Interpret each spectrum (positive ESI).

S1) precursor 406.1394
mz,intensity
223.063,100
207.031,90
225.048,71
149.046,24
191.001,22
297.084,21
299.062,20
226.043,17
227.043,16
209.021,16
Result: Unknown. Retention time: 338 s.

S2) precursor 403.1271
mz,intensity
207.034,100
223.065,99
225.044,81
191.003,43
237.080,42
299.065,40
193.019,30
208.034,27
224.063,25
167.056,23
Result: Reads as siloxane background ion. This scan alone may not settle the call. Confidence 0.93. Retention time: 346 s.

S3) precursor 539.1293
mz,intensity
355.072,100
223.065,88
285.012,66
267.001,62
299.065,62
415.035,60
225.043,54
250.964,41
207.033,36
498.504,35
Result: Reads as siloxane background ion. Confidence 0.95. Retention time: 369 s.

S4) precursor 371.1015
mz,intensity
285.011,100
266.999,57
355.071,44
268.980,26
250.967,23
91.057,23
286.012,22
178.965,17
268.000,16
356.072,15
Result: Reads as siloxane background ion. Confidence 0.95. Retention time: 356 s.

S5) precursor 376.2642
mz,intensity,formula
145.102,100,C11H13+
86.060,89,C4H8NO+
119.085,79,C9H11+
159.117,55,C12H15+
230.151,45,
376.267,26,C26H34NO+ precursor
131.085,24,
117.071,21,
146.108,18,
133.103,14,
Result: C26H34NO+; most likely C26H33NO as [M+H]+. No structure assigned. This scan alone may not settle the call. Confidence 0.82. Retention time: 364 s.

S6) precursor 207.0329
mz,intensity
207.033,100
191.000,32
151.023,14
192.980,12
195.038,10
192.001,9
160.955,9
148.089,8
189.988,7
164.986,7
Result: Precursor loses C3H6 to 164.986. Retention time: 339 s.

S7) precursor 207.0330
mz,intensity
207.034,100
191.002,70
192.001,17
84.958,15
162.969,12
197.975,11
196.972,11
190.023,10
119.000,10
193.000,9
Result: Unknown. Retention time: 338 s.

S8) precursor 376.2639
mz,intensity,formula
145.102,100,C11H13+
86.060,44,C4H8NO+
159.119,37,
119.083,36,
117.069,29,C9H9+
230.157,18,
146.104,13,
131.087,10,C10H11+
115.054,10,C9H7+
376.261,10,C26H34NO+ precursor
Result: C26H34NO+; most likely C26H33NO as [M+H]+. No structure assigned. This scan alone may not settle the call. Confidence 0.82. Retention time: 363 s.

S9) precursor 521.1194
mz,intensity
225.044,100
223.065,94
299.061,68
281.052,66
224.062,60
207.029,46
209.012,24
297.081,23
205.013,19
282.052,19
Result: No annotation. Retention time: 351 s.

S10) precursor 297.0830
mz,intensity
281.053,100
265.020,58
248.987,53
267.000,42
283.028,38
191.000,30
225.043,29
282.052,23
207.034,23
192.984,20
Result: Ion formula probably C12H13F3N2NaO2+. This scan alone may not settle the call. Much of the strong signal is not assigned to this ion. Retention time: 366 s.

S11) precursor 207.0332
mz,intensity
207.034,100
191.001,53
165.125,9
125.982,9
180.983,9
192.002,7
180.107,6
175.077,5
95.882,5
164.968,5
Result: Unknown. Retention time: 339 s.

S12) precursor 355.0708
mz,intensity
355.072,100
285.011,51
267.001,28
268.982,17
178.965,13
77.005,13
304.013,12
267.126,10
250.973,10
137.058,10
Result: No confident match or formula. Retention time: 357 s.

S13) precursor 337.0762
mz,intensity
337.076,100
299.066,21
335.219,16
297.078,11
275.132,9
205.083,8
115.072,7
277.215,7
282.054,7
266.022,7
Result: No confident match or formula. Retention time: 371 s.

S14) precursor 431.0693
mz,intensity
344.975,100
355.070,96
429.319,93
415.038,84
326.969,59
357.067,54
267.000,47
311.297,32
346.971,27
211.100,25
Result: Precursor loses C2H2O3 to 357.067. Retention time: 342 s.

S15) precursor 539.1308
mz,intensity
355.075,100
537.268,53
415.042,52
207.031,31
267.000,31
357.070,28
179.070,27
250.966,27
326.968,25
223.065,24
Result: Reads as siloxane background ion. This scan alone may not settle the call. Confidence 0.93. Retention time: 365 s.

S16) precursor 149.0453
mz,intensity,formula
149.045,100,C6H13S2+ precursor
133.014,60,C5H9S2+
135.010,6,
108.906,5,
134.991,4,
134.013,3,
Result: C6H13S2+; most likely C6H12S2 as [M+H]+. No structure assigned. This scan alone may not settle the call. Confidence 0.76. Retention time: 362 s.
Structure candidates for C6H12S2 [M+H]+, most likely first: Allyl propyl disulfide, C=CCSSCCC: 24%; 1-Propenyl propyl disulfide, CC=CSSCCC: 4%; 2,2-dimethyl-1,3-dithiane, CC1(C)SCCCS1: 3%; something else: 69%

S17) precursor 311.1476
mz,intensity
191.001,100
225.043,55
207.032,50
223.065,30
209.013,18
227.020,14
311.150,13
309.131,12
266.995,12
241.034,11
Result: No confident match or formula. Retention time: 349 s.

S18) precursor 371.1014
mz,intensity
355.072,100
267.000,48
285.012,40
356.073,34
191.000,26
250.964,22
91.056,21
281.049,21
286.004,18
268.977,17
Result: No confident match or formula. Retention time: 359 s.

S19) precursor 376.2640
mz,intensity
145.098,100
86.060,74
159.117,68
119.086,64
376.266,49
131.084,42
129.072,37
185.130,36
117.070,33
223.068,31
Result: Composition C26H34NO+; not identified further. This scan alone may not settle the call. Much of the strong signal is not assigned to this ion. Retention time: 362 s.

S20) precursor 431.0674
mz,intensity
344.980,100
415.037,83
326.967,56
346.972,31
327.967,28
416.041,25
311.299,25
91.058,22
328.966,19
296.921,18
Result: No confident match or formula. Retention time: 362 s.

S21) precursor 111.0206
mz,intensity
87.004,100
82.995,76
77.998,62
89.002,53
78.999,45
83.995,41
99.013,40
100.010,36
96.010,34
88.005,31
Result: No confident match or formula. Retention time: 370 s.

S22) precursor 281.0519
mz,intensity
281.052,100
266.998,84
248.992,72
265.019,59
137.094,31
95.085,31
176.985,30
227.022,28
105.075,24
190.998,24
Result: Unassigned. Retention time: 370 s.

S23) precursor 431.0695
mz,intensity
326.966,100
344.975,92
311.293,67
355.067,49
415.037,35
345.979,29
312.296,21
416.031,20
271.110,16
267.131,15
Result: Not annotated. Retention time: 360 s.

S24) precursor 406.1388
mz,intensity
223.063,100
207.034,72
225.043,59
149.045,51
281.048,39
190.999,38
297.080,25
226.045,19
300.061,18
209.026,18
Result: No confident match or formula. Retention time: 342 s.

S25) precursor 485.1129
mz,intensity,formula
485.113,100,C23H21F3N2NaO3S+ precursor
251.043,4,
209.030,2,C8H5F3N2Na+
207.032,2,
227.039,2,C11H6F2N2Na+
301.061,2,
223.066,2,
225.049,2,
191.002,1,
192.999,1,C7HF3N2Na+
Result: Ion formula probably C23H21F3N2NaO3S+. Another ion of the same compound would help confirm this. Confidence 0.78. Retention time: 376 s.

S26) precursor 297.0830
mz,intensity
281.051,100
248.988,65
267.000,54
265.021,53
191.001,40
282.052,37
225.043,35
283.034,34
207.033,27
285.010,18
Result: Reads as siloxane background ion. This scan alone may not settle the call. Confidence 0.93. Retention time: 358 s.

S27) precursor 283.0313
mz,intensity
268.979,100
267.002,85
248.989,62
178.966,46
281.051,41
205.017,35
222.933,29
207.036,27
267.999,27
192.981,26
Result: Reads as inorganic or metal-containing ion. This scan alone may not settle the call. Confidence 0.78. Retention time: 357 s.

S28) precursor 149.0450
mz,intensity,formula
149.045,100,C6H13S2+ precursor
133.015,40,C5H9S2+
134.015,17,
135.011,6,
115.001,6,
98.972,5,
75.026,5,C3H7S+
96.997,5,
Result: C6H13S2+; most likely C6H12S2 as [M+H]+. No structure assigned. This scan alone may not settle the call. Confidence 0.87. Retention time: 360 s.
Structure candidates for C6H12S2 [M+H]+, most likely first: Allyl propyl disulfide, C=CCSSCCC: 26%; 1-Propenyl propyl disulfide, CC=CSSCCC: 5%; CC1=S(C)CCCS1: 3%; something else: 66%

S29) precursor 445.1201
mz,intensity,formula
359.030,100,
149.045,42,
147.066,41,
341.020,40,C17H7F2N2O2S+
225.044,28,
429.089,26,C22H16F3N2O2S+
360.029,22,C18H9F3NO2S+
361.027,18,C17H8F3N2O2S+
324.990,18,
207.034,16,C8H8F3NS+•
Result: Ion formula probably C23H20F3N2O2S+. Another ion of the same compound would help confirm this. Confidence 0.75. Retention time: 376 s.

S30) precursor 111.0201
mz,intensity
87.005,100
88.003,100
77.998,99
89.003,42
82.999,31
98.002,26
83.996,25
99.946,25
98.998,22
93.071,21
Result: No confident match or formula. Retention time: 364 s.

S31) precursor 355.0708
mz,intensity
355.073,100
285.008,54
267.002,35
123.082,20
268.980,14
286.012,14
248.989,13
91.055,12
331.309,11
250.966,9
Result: Small ions: 123.082 C8H11O+, 91.055 C7H7+. Possible markers: 91.055 (benzyl or tropylium). Retention time: 352 s.

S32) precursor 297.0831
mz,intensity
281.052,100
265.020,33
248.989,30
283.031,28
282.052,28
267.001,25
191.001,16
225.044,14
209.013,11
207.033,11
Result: Ion formula probably C12H13F3N2NaO2+. This scan alone may not settle the call. Retention time: 379 s.

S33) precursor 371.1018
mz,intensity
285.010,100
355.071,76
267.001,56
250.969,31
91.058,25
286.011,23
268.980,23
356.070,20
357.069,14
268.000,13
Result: Reads as siloxane background ion. Confidence 0.95. Retention time: 357 s.

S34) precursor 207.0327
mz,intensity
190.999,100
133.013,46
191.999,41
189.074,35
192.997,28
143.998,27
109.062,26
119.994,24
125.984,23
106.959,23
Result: Unassigned. Retention time: 374 s.

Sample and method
Species: Eggerthella lenta
Instrument: maXis
Preparation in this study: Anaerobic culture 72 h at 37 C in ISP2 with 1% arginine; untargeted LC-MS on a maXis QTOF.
This injection: setting: anaerobic, 37 C; strain: A2; method: maXis; medium: ISP2 with 1% arginine; time: 72 h
Dataset: UCSF E lenta cultures of 30 isolates
Tags: culture
